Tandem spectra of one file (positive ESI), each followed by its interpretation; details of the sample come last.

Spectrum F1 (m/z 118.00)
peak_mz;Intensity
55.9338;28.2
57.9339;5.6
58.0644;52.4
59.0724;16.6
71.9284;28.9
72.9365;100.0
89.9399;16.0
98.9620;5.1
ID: Reads as inorganic or metal-containing ion. Confidence 0.80. tR 0.2 min.

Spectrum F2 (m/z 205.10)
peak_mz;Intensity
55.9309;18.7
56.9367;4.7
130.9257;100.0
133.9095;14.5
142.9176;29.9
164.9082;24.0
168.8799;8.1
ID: Reads as inorganic or metal-containing ion. This scan alone may not settle the call. Confidence 0.78. tR 0.2 min.

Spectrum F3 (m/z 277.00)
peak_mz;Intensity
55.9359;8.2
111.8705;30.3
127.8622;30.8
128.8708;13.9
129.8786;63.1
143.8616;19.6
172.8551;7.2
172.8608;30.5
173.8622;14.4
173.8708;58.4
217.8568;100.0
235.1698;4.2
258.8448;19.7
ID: Reads as inorganic or metal-containing ion. Confidence 0.80. tR 0.2 min.

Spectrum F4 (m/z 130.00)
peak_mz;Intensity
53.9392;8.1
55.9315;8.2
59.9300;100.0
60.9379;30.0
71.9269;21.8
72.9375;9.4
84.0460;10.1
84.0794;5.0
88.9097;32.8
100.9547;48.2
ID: Reads as inorganic or metal-containing ion. Confidence 0.80. tR 0.2 min.

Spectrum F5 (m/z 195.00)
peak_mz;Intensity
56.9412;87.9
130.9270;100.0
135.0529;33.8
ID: Reads as inorganic or metal-containing ion. This scan alone may not settle the call. Confidence 0.78. tR 0.3 min.

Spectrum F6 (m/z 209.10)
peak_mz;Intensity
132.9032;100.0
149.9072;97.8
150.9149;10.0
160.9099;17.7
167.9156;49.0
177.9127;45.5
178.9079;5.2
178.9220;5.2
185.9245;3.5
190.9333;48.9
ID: Reads as inorganic or metal-containing ion. Confidence 0.80. tR 0.3 min.

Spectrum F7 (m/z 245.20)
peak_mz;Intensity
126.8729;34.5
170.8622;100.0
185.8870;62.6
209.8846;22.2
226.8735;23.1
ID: Reads as inorganic or metal-containing ion. This scan alone may not settle the call. Confidence 0.78. tR 0.3 min.

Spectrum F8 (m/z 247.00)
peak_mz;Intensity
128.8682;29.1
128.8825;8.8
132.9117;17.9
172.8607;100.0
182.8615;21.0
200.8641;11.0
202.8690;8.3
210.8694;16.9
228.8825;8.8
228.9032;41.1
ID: Reads as inorganic or metal-containing ion. Confidence 0.80. tR 0.3 min.

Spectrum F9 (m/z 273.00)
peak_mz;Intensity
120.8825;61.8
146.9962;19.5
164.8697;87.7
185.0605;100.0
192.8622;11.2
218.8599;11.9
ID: Reads as inorganic or metal-containing ion. Confidence 0.80. tR 0.3 min.

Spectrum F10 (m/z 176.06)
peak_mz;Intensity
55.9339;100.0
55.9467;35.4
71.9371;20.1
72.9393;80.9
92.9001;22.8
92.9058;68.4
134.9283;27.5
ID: Reads as inorganic or metal-containing ion. Confidence 0.80. tR 0.3 min.

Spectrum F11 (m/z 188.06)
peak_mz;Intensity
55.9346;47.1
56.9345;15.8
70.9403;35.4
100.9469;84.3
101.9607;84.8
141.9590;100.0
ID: Reads as inorganic or metal-containing ion. This scan alone may not settle the call. Confidence 0.78. tR 0.3 min.

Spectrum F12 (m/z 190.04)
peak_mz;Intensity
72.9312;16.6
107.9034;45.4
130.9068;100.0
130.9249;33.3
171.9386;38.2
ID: Reads as inorganic or metal-containing ion. This scan alone may not settle the call. Confidence 0.78. tR 0.3 min.

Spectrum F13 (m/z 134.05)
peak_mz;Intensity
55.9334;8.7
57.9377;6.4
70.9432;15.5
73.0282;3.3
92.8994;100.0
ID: Reads as inorganic or metal-containing ion. Confidence 0.80. tR 0.3 min.

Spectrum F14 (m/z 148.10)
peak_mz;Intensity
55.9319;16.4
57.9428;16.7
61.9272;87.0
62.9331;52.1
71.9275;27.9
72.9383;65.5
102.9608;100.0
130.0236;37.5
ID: Reads as inorganic or metal-containing ion. This scan alone may not settle the call. Confidence 0.78. tR 0.3 min.

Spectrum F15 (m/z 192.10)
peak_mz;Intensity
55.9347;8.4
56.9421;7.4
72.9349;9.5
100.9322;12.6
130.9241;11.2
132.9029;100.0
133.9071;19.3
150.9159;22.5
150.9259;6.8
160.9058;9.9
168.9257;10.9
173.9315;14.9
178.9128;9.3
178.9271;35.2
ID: Reads as inorganic or metal-containing ion. Confidence 0.80. tR 0.3 min.

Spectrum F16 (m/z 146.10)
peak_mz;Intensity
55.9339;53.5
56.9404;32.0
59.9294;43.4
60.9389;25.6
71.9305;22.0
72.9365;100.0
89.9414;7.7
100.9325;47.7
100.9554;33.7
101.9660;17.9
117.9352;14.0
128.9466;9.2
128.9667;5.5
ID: Reads as inorganic or metal-containing ion. Confidence 0.80. tR 0.3 min.

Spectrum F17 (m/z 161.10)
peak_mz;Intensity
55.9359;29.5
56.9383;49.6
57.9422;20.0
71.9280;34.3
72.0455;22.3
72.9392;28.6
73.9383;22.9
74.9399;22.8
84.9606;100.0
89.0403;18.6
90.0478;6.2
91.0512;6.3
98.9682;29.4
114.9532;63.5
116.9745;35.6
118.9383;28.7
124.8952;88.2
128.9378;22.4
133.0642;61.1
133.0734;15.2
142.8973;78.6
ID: Reads as inorganic or metal-containing ion. This scan alone may not settle the call. Confidence 0.78. tR 0.3 min.

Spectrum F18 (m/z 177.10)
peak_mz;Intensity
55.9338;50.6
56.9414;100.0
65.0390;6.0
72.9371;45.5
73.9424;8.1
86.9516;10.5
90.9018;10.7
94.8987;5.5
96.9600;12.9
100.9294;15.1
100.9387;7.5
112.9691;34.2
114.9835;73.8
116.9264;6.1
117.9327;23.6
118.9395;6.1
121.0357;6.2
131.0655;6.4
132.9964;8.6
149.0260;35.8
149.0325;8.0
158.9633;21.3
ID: Reads as inorganic or metal-containing ion. Confidence 0.80. tR 0.3 min.

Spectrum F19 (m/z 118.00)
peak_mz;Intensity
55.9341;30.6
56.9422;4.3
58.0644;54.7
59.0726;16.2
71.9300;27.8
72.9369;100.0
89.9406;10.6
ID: Reads as inorganic or metal-containing ion. Confidence 0.80. tR 0.3 min.

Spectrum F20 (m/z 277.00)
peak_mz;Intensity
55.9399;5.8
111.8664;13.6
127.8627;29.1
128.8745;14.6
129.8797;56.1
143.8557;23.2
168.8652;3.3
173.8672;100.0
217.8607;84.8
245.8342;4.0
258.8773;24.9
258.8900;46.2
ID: Reads as inorganic or metal-containing ion. Confidence 0.80. tR 0.3 min.

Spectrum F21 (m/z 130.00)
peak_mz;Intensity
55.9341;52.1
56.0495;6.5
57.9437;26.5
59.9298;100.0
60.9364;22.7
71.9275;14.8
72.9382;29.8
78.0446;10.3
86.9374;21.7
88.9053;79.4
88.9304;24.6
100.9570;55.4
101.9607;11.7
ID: Reads as inorganic or metal-containing ion. Confidence 0.80. tR 0.3 min.

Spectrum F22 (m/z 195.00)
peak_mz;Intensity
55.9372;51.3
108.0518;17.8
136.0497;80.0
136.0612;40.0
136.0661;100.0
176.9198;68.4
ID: Reads as inorganic or metal-containing ion. This scan alone may not settle the call. Confidence 0.78. tR 0.3 min.

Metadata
Organism: Mus musculus
Instrument: ABI Sciex 5600 TripleTOF
Material: serum
Genotype: Ahr heterozygous (Ahr+/-)
Treatment: none (chow diet)
Sample: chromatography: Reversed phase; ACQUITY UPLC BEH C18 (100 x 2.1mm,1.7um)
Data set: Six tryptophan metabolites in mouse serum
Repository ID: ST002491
